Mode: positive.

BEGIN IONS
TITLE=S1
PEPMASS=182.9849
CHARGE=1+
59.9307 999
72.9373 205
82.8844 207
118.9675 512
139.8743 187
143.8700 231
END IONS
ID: Likely inorganic or metal-containing ion. Eluted at 1437 s. Energy setting: 53.

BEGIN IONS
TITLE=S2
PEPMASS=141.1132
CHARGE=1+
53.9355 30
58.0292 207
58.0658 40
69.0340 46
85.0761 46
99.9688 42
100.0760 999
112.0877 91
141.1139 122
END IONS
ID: Composition C6H13N4+; not identified further. Some main peaks are unassigned, so the spectrum may be mixed. Eluted at 1441 s. Energy setting: 53.

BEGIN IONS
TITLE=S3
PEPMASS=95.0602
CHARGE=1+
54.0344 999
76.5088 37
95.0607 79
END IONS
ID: Composition C5H7N2+; not identified further. A better scan would help confirm this. Eluted at 1444 s. Energy setting: 53.
Assigned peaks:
  m/z 54.0344 C3H4N+ (loss of C2H3N)
  m/z 95.0607 precursor

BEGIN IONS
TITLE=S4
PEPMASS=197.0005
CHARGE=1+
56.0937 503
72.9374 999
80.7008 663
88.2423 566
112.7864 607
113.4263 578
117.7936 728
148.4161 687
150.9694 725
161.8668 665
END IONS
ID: Likely inorganic or metal-containing ion. A better scan would help confirm this. Eluted at 1441 s. Energy setting: 53.

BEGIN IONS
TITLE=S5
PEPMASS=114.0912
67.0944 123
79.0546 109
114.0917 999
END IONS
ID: Composition C6H12NO+; not identified further. A better scan would help confirm this. The spectrum may be mixed. Eluted at 1437 s. Energy setting: 53.

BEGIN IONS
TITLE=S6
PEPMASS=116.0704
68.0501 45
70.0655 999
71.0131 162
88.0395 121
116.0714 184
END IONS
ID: [M+H]+ of C5H9NO2; best candidate, uncertain: Proline, O=C(O)C1CCCN1. Eluted at 1444 s. Energy setting: 53.
Possible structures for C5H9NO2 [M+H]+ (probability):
  Proline, O=C(O)C1CCCN1, p=59%
  none of these, p=41%
Assigned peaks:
  m/z 68.0501 C4H6N+ (loss of CH4O2)
  m/z 70.0655 C4H8N+ (loss of CH2O2)
  m/z 71.0131 C3H3O2+ (loss of C2H7N)
  m/z 88.0395 C3H6NO2+ (loss of C2H4)
  m/z 116.0714 precursor

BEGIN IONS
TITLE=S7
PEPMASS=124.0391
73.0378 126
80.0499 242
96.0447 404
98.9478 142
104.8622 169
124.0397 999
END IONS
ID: Likely formula C6H5NO2 ([M+H]+, ion C6H6NO2+). Class: Pyridines and derivatives. The spectrum may be mixed. Eluted at 1438 s. Energy setting: 53.
Possible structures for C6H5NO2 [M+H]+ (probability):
  nicotinic acid, O=C(O)c1cccnc1, p=48%
  Isonicotinic acid, O=C(O)c1ccncc1, p=13%
  none of these, p=39%
Assigned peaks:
  m/z 80.0499 C5H6N+ (loss of CO2)
  m/z 96.0447 C5H6NO+ (loss of CO)
  m/z 124.0397 precursor

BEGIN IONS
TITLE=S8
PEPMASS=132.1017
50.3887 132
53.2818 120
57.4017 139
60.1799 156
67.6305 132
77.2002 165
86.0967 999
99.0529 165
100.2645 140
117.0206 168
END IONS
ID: Likely formula C6H13NO2 ([M+H]+, ion C6H14NO2+). Some main peaks are unassigned, so the spectrum may be mixed. Eluted at 1444 s. Energy setting: 53.

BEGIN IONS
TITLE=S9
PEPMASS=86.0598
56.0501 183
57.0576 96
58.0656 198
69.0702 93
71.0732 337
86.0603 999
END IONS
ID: Likely formula C4H7NO ([M+H]+, ion C4H8NO+). The spectrum may be mixed. Eluted at 1441 s. Energy setting: 53.
Possible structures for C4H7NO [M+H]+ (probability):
  2-Pyrrolidinone, OC1=NCCC1, p=13%
  1-(aziridin-1-yl)ethanone, CC(=O)N1CC1, p=4%
  none of these, p=83%
Assigned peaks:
  m/z 56.0501 C3H6N+ (loss of CH2O)
  m/z 58.0656 C3H8N+ (loss of CO)
  m/z 86.0603 precursor

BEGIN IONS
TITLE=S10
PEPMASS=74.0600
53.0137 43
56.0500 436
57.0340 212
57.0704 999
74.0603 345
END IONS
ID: Ion formula probably C3H8NO+. This spectrum alone may not be enough to confirm it. The spectrum may be mixed. Eluted at 1441 s. Energy setting: 53.

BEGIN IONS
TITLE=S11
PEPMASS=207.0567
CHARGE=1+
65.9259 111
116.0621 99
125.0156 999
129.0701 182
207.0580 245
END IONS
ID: Ion formula probably C12H12ClO+. Eluted at 1444 s. Energy setting: 53.
Assigned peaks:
  m/z 125.0156 C7H6Cl+ (loss of C5H6O)
  m/z 129.0701 C10H9+ (loss of C2H3ClO)
  m/z 207.0580 precursor

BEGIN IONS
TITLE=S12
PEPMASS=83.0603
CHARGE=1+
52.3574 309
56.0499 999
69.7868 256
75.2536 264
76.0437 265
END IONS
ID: Composition C4H7N2+; not identified further. A better scan would help confirm this. Some main peaks are unassigned, so the spectrum may be mixed. Eluted at 1437 s. Energy setting: 53.

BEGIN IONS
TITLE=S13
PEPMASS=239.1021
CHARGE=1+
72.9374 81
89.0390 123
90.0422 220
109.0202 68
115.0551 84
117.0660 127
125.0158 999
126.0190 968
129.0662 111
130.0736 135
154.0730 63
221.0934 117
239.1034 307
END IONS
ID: Composition C13H17ClNO+; not identified further. What was isolated is the M+1 isotope of that ion. Eluted at 1444 s. Energy setting: 53.

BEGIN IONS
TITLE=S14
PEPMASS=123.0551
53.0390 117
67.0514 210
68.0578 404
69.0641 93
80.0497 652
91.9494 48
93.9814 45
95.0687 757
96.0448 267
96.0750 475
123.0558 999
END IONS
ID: Composition C6H7N2O+; not identified further. The spectrum may be mixed. Eluted at 1437 s. Energy setting: 53.

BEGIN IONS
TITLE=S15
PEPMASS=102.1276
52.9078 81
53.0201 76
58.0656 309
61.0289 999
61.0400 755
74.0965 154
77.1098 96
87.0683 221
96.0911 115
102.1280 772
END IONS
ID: Composition C6H16N+; not identified further. A better scan would help confirm this. Some main peaks are unassigned, so the spectrum may be mixed. The spectrum may be mixed. Eluted at 1438 s. Energy setting: 53.

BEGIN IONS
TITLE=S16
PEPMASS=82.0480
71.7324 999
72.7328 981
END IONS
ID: Composition C4H5N2+; not identified further. What was isolated is the M+1 isotope of that ion. Eluted at 1438 s. Energy setting: 53.

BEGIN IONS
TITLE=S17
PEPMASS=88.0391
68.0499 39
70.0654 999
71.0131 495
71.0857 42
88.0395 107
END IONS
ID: Composition C3H6NO2+; not identified further. The spectrum may be mixed. Eluted at 1441 s. Energy setting: 53.

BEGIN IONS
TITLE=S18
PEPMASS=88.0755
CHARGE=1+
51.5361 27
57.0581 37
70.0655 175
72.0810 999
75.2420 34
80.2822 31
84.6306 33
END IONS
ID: Likely formula C4H9NO ([M+H]+, ion C4H10NO+). Eluted at 1440 s. Energy setting: 53.

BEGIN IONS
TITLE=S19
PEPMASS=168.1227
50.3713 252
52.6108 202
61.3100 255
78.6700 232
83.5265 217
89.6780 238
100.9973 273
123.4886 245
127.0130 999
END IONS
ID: Ion formula probably C6H18NO4+. Another ion of the same compound would help confirm this. Some main peaks are unassigned, so the spectrum may be mixed. The spectrum may be mixed. Eluted at 1435 s. Energy setting: 53.

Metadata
Organism: Rattus norvegicus
Instrument: Thermo Q Exactive Orbitrap
Preparation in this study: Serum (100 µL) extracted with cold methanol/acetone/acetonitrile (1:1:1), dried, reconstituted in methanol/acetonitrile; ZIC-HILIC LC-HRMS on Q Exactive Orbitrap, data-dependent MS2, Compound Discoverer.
This injection: material: serum; treatment: fluoxetine; time: 3 weeks treatment; health: control (group housed); dose: 15 mg/kg/day
Dataset: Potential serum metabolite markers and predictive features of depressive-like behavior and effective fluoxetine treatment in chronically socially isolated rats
